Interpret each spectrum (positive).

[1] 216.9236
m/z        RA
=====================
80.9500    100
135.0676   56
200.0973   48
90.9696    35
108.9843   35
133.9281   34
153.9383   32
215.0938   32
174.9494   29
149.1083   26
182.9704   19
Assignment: Reads as inorganic or metal-containing ion. This scan alone may not settle the call. RT 748 s.

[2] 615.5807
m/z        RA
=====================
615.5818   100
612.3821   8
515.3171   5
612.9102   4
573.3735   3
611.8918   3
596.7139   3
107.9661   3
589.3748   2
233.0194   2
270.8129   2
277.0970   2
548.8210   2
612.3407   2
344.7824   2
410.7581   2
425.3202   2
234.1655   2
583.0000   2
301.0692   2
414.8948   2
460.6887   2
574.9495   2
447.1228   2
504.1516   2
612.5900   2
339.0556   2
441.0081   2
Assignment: Tentative composition C38H76N2NaO2+. Another ion of the same compound would help confirm this. RT 742 s.

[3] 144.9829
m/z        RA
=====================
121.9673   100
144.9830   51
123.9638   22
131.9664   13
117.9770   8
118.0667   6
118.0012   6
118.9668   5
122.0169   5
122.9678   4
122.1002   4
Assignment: Reads as inorganic or metal-containing ion. RT 740 s.

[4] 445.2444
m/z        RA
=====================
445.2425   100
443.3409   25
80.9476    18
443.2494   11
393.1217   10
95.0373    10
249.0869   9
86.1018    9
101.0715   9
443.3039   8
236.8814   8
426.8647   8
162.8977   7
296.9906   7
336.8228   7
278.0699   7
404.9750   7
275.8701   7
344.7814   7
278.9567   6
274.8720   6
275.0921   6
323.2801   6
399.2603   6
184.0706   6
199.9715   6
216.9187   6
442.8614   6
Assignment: Not annotated. RT 730 s.

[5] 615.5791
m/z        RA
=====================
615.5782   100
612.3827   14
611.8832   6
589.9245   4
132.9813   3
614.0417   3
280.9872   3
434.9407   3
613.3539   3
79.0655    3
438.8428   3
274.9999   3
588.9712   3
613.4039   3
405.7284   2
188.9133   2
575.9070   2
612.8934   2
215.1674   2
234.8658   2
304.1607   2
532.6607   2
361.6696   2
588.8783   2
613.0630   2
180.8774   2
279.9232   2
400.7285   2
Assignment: Ion formula C38H76N2NaO2+; adduct and structure open. Another ion of the same compound would help confirm this. RT 735 s.

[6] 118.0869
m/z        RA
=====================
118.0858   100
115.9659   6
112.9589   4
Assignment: Tentative composition C5H12NO2+. This scan alone may not settle the call. RT 726 s.

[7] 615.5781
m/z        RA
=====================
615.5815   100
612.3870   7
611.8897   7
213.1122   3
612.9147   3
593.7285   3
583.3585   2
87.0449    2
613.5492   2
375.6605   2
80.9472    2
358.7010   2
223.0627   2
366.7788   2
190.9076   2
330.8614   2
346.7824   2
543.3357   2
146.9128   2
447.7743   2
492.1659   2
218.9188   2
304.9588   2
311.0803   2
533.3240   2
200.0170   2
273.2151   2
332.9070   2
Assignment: Tentative composition C38H76N2NaO2+. Another ion of the same compound would help confirm this. RT 745 s.

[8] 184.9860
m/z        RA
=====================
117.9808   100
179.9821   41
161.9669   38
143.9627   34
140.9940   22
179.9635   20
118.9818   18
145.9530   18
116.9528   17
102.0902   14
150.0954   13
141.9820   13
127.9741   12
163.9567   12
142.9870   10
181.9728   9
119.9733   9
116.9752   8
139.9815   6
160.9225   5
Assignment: Reads as inorganic or metal-containing ion. RT 766 s.

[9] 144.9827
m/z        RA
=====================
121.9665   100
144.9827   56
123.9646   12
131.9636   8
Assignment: Reads as inorganic or metal-containing ion. RT 774 s.

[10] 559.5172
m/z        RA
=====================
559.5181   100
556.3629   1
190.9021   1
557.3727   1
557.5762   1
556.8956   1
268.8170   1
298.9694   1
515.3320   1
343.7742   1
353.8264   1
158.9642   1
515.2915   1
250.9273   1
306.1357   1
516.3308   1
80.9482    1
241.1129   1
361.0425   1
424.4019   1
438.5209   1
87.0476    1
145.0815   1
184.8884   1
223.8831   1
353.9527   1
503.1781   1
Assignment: Ion formula C34H68N2NaO2+; adduct and structure open. Another ion of the same compound would help confirm this. RT 762 s.

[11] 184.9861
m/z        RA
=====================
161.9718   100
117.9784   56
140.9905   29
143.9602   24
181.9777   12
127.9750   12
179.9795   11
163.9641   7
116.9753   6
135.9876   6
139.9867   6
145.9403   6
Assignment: Reads as inorganic or metal-containing ion. RT 769 s.

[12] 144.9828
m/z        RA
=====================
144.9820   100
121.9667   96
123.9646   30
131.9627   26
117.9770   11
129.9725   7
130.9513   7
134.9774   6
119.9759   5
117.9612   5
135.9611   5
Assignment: Reads as inorganic or metal-containing ion. RT 711 s.

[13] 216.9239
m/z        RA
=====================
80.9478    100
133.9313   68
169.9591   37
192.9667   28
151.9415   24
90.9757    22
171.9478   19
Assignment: Reads as inorganic or metal-containing ion. RT 756 s.

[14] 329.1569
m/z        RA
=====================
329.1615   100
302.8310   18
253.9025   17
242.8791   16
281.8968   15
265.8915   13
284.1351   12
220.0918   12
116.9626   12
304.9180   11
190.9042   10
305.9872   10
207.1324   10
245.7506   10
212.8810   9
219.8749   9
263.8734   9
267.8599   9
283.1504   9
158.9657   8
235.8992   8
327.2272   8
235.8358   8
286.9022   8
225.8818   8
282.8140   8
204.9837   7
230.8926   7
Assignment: Losses from the precursor: CH3NO to 284.1351, CH2O2 to 283.1504. RT 744 s.

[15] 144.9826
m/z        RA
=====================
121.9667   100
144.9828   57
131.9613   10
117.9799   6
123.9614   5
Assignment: Reads as inorganic or metal-containing ion. RT 742 s.

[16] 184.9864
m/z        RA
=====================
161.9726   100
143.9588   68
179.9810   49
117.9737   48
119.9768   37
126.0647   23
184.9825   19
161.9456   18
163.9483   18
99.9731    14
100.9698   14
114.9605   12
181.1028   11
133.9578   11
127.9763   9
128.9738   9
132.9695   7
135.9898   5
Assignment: Reads as inorganic or metal-containing ion. This scan alone may not settle the call. RT 765 s.

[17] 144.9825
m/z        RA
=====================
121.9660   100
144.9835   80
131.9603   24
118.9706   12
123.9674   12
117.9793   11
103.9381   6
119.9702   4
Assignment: Reads as inorganic or metal-containing ion. RT 743 s.

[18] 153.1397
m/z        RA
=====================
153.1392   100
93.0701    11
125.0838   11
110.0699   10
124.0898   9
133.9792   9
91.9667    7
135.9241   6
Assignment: Tentative composition C9H17N2+. This scan alone may not settle the call. RT 745 s.

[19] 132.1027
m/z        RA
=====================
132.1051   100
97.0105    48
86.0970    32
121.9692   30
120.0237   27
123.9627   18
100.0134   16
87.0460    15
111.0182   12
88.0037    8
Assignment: Losses from the precursor: C2H7N to 87.0460, CH2O2 to 86.0970. RT 758 s.

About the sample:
Organism: Mus musculus
MS platform: Bruker impact HD (Q-TOF)
Preparation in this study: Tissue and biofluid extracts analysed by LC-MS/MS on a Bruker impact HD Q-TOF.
Time: embryonic day 17.5
Material: serum
Treatment: poly(I:C) (maternal immune stimulation)
Dataset: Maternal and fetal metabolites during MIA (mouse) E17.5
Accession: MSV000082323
